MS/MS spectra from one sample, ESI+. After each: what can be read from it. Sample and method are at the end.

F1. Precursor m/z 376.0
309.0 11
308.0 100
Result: Reads as inorganic or metal-containing ion. This scan alone may not settle the call. Observed at 541 s. Collision energy 35.

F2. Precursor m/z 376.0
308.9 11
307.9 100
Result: Best ion formula, uncertain: C15H17Cl3N3O2+. Observed at 467 s. Collision energy 35.

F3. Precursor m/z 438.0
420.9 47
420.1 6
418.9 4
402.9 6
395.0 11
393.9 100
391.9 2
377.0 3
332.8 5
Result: Reads as inorganic or metal-containing ion. Observed at 603 s. Collision energy 35.

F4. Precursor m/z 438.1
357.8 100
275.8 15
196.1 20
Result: Reads as inorganic or metal-containing ion. This scan alone may not settle the call. Observed at 572 s. Collision energy 35.

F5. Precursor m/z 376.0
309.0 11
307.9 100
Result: Reads as inorganic or metal-containing ion. This scan alone may not settle the call. Observed at 501 s. Collision energy 35.

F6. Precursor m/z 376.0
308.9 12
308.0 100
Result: Reads as inorganic or metal-containing ion. This scan alone may not settle the call. Observed at 560 s. Collision energy 35.

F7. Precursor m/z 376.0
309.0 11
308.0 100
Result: Reads as inorganic or metal-containing ion. This scan alone may not settle the call. Observed at 497 s. Collision energy 35.

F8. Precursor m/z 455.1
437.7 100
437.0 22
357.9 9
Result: Reads as inorganic or metal-containing ion. Observed at 579 s. Collision energy 35.

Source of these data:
Listed for the study as a whole: Arabidopsis thaliana, blank sample
Instrument: LTQ-FT (Thermo Fisher Scientific)
This injection: genotype: wild-type; ecotype: Col-0; tissue: leaf; organism: Arabidopsis thaliana
Project: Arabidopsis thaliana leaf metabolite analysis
